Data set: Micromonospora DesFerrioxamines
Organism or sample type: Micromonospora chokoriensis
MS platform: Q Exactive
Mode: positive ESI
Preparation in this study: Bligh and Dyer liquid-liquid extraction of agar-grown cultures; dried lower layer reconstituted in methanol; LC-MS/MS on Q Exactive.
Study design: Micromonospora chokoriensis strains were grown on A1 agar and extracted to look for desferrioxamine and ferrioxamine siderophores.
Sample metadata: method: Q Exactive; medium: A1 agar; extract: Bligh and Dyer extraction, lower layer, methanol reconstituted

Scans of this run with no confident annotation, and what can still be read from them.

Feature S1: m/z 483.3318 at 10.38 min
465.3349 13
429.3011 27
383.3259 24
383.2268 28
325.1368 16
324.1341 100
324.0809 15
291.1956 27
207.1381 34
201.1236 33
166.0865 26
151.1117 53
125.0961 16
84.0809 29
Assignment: Mass differences fit 3 H2O to 429.3011. By mass alone: 166.0865 C9H12NO2+, 151.1117 C10H15O+, 125.0961 C8H13O+, 84.0809 C5H10N+. Commonly read as 84.0809 (lysine or pipecolate immonium), though other structures fit.

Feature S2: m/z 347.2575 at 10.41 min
347.2570 100 precursor
329.2466 33 C22H33O2+ (loss of H2O)
329.2107 48
319.2262 38 C20H31O3+ (loss of C2H4)
247.1690 24 C16H23O2+ (loss of C6H12O)
219.1743 21 C15H23O+ (loss of C7H12O2)
207.1378 20 C13H19O2+ (loss of C9H16O)
189.1273 34 C13H17O+ (loss of C9H18O2)
151.1117 38 C10H15O+ (loss of C12H20O2)
149.0961 19 C10H13O+ (loss of C12H22O2)
109.1012 19 C8H13+
107.0855 23 C8H11+
95.0855 19 C7H11+
81.0699 23 C6H9+
Assignment: Composition C22H35O3+; not identified further.

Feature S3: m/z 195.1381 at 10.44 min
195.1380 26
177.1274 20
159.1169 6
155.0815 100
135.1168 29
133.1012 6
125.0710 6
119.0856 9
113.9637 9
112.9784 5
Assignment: C12H19O2+; most likely C12H18O2 as [M+H]+. No structure assigned.

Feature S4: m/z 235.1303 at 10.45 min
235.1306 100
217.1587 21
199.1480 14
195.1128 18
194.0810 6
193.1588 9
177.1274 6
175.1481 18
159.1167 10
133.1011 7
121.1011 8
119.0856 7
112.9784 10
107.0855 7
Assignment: Ion formula probably C12H20NaO3+. This spectrum alone may not be enough to confirm it.

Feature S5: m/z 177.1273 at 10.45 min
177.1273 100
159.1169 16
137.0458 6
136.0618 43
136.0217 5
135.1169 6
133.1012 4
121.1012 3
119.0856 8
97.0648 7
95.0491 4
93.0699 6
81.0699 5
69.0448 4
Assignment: Composition C12H17O+; not identified further.

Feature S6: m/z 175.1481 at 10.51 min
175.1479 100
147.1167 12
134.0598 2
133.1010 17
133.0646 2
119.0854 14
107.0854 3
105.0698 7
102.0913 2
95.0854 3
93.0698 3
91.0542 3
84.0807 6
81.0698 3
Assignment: Mass differences fit C2H4 to 147.1167, C3H6 to 133.1010, C4H8 to 119.0854, C5H8 to 107.0854. By mass alone: 147.1167 C11H15+, 133.1010 C10H13+, 119.0854 C9H11+, 107.0854 C8H11+, 105.0698 C8H9+, 95.0854 C7H11+, 93.0698 C7H9+, 91.0542 C7H7+, 81.0698 C6H9+. Commonly read as 91.0542 (benzyl or tropylium), though other structures fit.

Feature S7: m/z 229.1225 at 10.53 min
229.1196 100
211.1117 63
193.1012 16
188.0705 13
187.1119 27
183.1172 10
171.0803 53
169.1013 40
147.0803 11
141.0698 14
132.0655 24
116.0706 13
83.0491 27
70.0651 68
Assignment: Mass differences fit H2O to 211.1117, 2 H2O to 193.1012, C2H2O to 187.1119, C2H4O2 to 169.1013. By mass alone: 169.1013 C13H13+, 141.0698 C11H9+, 83.0491 C5H7O+, 70.0651 C4H8N+. Commonly read as 70.0651 (proline immonium), though other structures fit.

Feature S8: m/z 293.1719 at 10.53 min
293.1719 100 precursor
276.1645 1
275.2004 1
275.1615 12 C15H24NaO3+ (loss of H2O)
247.1666 2 C14H24NaO2+ (loss of CH2O2)
231.1718 7 C14H24NaO+ (loss of CH2O3)
221.0994 2
218.1078 1
217.1044 14
206.1594 1
205.1562 13 C12H22NaO+ (loss of C3H4O3)
175.0578 1
163.0573 1
111.0051 1 C3H4NaO3+ (loss of C12H22O)
Assignment: C15H26NaO4+; most likely C15H26O4 as [M+Na]+. No structure assigned.

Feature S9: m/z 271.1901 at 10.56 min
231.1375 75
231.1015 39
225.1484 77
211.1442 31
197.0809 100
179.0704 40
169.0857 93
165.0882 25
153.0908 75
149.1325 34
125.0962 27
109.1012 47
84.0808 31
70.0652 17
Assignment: Mass differences fit C2H6O to 225.1484. By mass alone: 149.1325 C11H17+, 125.0962 C8H13O+, 109.1012 C8H13+, 84.0808 C5H10N+, 70.0652 C4H8N+. Commonly read as 84.0808 (lysine or pipecolate immonium), 70.0652 (proline immonium), though other structures fit.

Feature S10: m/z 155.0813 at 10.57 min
155.0814 100 precursor
127.0866 9 C6H11N2O+ (loss of CO)
114.0914 32
114.0379 2
113.9637 2
113.0345 16 C4H5N2O2+ (loss of C3H6)
99.0916 2 C5H11N2+ (loss of C2O2)
82.0651 3 C5H8N+ (loss of C2H3NO2)
70.0652 8 C4H8N+ (loss of C3H3NO2)
Assignment: Composition C7H11N2O2+; not identified further. Class: Carboxylic acids and derivatives.

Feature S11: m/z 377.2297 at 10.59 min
377.2293 100 precursor
360.2218 2
359.2186 14 C20H32NaO4+ (loss of H2O)
337.2341 5
243.0876 5
Assignment: C20H34NaO5+; most likely C20H34O5 as [M+Na]+. No structure assigned.
Chance of each structure for C20H34O5 [M+Na]+: dinoprost, CCCCCC(O)C=CC1C(O)CC(O)C1CC=CCCCC(=O)O (41%) | alprostadil, CCCCCC(O)C=CC1C(O)CC(=O)C1CCCCCCC(=O)O (10%) | 6-beta-Prostaglandin I1, CCCCCC(O)C=CC1C(O)CC2OC(CCCCC(=O)O)CC21 (3%) | other (46%)

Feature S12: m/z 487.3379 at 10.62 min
469.3275 14 C25H45N2O6+ (loss of H2O)
452.3200 13
451.3169 89 C25H43N2O5+ (loss of 2 H2O)
388.3250 8
387.3215 70 C21H43N2O4+ (loss of C4H4O3)
386.3456 8
370.3136 11
369.3105 100 C21H41N2O3+ (loss of C4H6O4)
351.3004 7 C21H39N2O2+ (loss of C4H8O5)
201.1233 48 C9H17N2O3+
119.1179 6 C5H15N2O+
102.0913 18 C5H12NO+
86.0964 6 C5H12N+
84.0808 51 C5H10N+
Assignment: Ion formula probably C25H47N2O7+.

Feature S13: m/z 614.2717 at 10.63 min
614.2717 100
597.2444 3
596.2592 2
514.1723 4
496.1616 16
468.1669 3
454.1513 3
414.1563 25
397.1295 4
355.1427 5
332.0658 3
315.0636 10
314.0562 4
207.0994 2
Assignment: Mass differences fit NH3 to 597.2444.

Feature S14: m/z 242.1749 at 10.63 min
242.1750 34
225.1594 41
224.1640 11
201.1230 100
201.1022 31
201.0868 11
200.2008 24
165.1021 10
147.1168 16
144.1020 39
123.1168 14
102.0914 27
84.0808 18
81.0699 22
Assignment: Ion formula probably C13H24NO3+.

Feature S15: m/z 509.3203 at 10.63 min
509.3195 21 precursor
410.3075 11
409.3040 100 C21H42N2NaO4+ (loss of C4H4O3)
Assignment: Ion formula probably C25H46N2NaO7+. Another ion of the same compound would help confirm this.
